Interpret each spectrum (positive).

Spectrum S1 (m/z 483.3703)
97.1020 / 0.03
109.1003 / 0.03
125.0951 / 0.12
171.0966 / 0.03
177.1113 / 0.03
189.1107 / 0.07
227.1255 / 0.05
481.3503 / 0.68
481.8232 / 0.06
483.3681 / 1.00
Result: Tentative composition C28H51O6+. A better scan would help confirm this. RT 7.6 min.

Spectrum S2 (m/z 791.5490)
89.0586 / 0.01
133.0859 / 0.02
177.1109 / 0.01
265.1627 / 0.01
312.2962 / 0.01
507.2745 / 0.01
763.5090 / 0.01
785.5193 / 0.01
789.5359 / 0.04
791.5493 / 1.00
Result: Tentative composition C40H80NaO13+. RT 7.9 min.

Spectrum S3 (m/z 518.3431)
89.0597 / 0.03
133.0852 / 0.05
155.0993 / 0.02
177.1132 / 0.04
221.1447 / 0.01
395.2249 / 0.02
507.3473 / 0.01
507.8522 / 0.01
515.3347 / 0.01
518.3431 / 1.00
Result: Low-mass fragments fit 89.0597 C4H9O2+. Often a marker: 89.0597 (polyethylene glycol unit); isomers are possible. RT 7.5 min.

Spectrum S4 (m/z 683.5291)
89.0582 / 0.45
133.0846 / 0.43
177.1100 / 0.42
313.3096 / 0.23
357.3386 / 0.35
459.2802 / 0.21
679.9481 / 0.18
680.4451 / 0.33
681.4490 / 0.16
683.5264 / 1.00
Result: Tentative composition C36H75O11+. A better scan would help confirm this. RT 7.7 min.

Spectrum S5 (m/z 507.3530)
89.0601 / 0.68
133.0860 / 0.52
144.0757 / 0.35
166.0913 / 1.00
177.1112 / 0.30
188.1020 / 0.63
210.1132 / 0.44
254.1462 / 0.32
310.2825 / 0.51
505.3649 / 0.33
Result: Low-mass fragments fit 133.0860 C6H13O3+, 89.0601 C4H9O2+. Often a marker: 133.0860 (polyethylene glycol unit), 89.0601 (polyethylene glycol unit); isomers are possible. RT 7.5 min.

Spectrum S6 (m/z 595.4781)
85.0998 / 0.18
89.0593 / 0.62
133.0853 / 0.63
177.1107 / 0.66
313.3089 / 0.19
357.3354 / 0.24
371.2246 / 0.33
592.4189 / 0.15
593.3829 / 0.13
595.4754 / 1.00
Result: Tentative composition C32H67O9+. A better scan would help confirm this. RT 7.7 min.

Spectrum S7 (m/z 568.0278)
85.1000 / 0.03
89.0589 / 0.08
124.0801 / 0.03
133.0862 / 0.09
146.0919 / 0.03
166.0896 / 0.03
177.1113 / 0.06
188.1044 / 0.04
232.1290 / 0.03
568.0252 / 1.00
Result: Low-mass fragments fit 146.0919 C5H12N3O2+, 133.0862 C6H13O3+, 89.0589 C4H9O2+. Often a marker: 133.0862 (polyethylene glycol unit), 89.0589 (polyethylene glycol unit); isomers are possible. RT 7.8 min.

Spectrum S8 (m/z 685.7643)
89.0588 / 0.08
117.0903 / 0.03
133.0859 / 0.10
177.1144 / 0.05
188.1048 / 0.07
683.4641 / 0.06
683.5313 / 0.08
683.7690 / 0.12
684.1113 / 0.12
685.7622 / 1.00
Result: Low-mass fragments fit 133.0859 C6H13O3+. Often a marker: 133.0859 (polyethylene glycol unit); isomers are possible. RT 7.7 min.

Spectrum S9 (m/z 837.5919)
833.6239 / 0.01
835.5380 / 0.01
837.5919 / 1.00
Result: Tentative composition C42H86NaO14+. Another ion of the same compound would help confirm this. RT 7.6 min.

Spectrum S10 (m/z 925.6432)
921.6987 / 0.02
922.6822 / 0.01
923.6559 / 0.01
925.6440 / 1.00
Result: Tentative composition C46H94NaO16+. Another ion of the same compound would help confirm this. RT 7.6 min.

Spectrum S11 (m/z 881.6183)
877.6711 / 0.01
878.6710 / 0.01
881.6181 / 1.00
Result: Tentative composition C44H90NaO15+. Another ion of the same compound would help confirm this. RT 7.6 min.

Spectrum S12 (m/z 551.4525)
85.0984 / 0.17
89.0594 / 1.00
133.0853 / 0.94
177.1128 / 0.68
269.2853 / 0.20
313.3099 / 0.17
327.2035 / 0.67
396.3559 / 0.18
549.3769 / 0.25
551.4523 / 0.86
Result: Ion C30H63O8+, likely [M+H]+ of C30H62O8; structure open. A better scan would help confirm this. Estimated probability 0.87. RT 7.7 min.
Assigned peaks: 551.4523 C30H63O8+ precursor; 313.3099 C20H41O2+
Chance of each structure for C30H62O8 [M+H]+: 0.28 CCCCCCCCCCCCCCCCOCCOCCOCCOCCOCCOCCOCCO; 0.72 other

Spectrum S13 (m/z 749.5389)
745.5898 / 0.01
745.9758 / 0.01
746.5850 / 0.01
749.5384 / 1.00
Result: Tentative composition C38H78NaO12+. Another ion of the same compound would help confirm this. RT 7.6 min.

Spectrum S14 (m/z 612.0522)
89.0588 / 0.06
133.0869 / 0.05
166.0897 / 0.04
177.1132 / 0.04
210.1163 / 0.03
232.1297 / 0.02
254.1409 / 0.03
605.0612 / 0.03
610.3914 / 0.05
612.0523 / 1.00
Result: Low-mass fragments fit 89.0588 C4H9O2+. Often a marker: 89.0588 (polyethylene glycol unit); isomers are possible. RT 7.8 min.

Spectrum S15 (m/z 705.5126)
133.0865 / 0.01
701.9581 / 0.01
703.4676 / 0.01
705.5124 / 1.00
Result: Tentative composition C36H74NaO11+. Another ion of the same compound would help confirm this. RT 7.7 min.

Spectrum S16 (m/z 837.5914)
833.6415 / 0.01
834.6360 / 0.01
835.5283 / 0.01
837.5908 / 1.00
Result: Tentative composition C42H86NaO14+. Another ion of the same compound would help confirm this. RT 7.6 min.

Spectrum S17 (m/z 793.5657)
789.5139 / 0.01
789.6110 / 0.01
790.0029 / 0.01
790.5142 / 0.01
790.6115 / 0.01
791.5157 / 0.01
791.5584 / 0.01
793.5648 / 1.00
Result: Tentative composition C40H82NaO13+. Another ion of the same compound would help confirm this. RT 7.6 min.

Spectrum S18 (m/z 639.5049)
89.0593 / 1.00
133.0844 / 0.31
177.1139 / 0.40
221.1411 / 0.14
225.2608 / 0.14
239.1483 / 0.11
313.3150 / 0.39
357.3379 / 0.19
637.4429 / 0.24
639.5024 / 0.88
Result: Tentative composition C34H71O10+. A better scan would help confirm this. RT 7.7 min.

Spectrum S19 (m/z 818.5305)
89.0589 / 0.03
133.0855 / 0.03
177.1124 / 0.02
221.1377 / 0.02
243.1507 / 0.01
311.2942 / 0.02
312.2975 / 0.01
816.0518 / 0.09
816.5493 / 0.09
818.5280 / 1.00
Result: Tentative composition C46H77NO9P+. A better scan would help confirm this. RT 7.9 min.

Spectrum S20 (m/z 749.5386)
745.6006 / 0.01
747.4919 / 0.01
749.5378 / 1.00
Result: Tentative composition C38H78NaO12+. Another ion of the same compound would help confirm this. RT 7.7 min.

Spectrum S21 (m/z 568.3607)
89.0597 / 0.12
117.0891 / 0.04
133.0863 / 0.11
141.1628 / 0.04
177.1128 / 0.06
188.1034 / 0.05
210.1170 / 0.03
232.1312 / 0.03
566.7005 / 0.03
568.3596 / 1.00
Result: Low-mass fragments fit 141.1628 C10H21+, 133.0863 C6H13O3+, 89.0597 C4H9O2+. Often a marker: 133.0863 (polyethylene glycol unit), 89.0597 (polyethylene glycol unit); isomers are possible. RT 7.8 min.

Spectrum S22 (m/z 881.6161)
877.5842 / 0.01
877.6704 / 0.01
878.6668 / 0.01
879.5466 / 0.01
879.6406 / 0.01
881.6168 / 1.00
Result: Tentative composition C44H90NaO15+. Another ion of the same compound would help confirm this. RT 7.6 min.

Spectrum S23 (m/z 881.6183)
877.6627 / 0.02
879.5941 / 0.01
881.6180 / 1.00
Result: Tentative composition C44H90NaO15+. Another ion of the same compound would help confirm this. RT 7.6 min.

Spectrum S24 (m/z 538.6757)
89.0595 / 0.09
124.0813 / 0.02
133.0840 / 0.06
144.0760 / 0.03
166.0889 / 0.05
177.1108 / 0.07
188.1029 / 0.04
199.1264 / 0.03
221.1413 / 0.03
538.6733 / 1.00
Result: Low-mass fragments fit 144.0760 C5H10N3O2+, 89.0595 C4H9O2+. Often a marker: 89.0595 (polyethylene glycol unit); isomers are possible. RT 7.9 min.

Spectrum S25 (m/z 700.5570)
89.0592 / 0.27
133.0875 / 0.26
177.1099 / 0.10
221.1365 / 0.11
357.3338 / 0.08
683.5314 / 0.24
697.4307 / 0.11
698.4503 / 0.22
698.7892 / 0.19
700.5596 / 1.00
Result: Tentative composition C36H78NO11+. RT 7.7 min.

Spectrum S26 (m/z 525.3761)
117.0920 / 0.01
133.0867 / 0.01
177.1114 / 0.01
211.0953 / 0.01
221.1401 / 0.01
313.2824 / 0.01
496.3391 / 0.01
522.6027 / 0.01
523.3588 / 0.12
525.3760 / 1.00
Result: Composition C28H54NaO7+; not identified further. A better scan would help confirm this. RT 7.5 min.

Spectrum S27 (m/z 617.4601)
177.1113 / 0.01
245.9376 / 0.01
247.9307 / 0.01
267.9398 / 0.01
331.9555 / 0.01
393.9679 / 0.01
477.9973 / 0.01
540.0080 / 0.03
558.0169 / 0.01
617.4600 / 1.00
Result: Tentative composition C32H66NaO9+. Another ion of the same compound would help confirm this. RT 7.7 min.

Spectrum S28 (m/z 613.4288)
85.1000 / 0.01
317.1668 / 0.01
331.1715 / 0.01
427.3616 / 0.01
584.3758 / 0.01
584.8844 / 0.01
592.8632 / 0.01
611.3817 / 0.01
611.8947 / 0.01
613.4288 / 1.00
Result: Tentative composition C32H62NaO9+. A better scan would help confirm this. RT 7.5 min.

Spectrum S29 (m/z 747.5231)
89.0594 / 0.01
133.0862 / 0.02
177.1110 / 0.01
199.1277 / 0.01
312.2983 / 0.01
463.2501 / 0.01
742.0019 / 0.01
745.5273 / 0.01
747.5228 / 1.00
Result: Tentative composition C38H76NaO12+. A better scan would help confirm this. Estimated probability 0.78. RT 7.9 min.
Assigned peaks: 747.5228 C38H76NaO12+ precursor; 463.2501 C20H40NaO10+; 177.1110 C8H17O4+; 133.0862 C6H13O3+; 89.0594 C4H9O2+
Chance of each structure for C38H76O12 [M+Na]+: 0.29 CCCCCCCCCCCCCCCCCC(=O)OCCOCCOCCOCCOCCOCCOCCOCCOCCOCCO; 0.71 other

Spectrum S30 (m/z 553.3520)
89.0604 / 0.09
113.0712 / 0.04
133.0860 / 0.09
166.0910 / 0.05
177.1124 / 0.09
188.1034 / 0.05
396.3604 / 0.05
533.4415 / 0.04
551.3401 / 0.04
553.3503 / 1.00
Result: Tentative composition C32H50NaO6+. A better scan would help confirm this. Estimated probability 0.68. RT 7.8 min.

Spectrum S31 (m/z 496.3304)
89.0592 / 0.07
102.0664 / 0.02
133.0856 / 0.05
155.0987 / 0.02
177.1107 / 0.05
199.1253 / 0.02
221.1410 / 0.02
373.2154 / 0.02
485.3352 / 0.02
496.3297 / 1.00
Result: Low-mass fragments fit 133.0856 C6H13O3+, 89.0592 C4H9O2+. Often a marker: 133.0856 (polyethylene glycol unit), 89.0592 (polyethylene glycol unit); isomers are possible. RT 7.5 min.

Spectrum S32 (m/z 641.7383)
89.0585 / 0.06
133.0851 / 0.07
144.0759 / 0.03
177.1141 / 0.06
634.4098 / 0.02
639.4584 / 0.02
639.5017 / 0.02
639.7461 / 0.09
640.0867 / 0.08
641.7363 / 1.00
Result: Low-mass fragments fit 144.0759 C5H10N3O2+. RT 7.7 min.

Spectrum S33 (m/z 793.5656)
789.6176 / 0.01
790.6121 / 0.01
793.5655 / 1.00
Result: Tentative composition C40H82NaO13+. Another ion of the same compound would help confirm this. RT 7.6 min.

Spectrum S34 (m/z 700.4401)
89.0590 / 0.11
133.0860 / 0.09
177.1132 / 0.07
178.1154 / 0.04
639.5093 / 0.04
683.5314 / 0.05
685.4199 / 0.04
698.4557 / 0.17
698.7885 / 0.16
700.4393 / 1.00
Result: Low-mass fragments fit 133.0860 C6H13O3+, 89.0590 C4H9O2+. Often a marker: 133.0860 (polyethylene glycol unit), 89.0590 (polyethylene glycol unit); isomers are possible. RT 7.7 min.
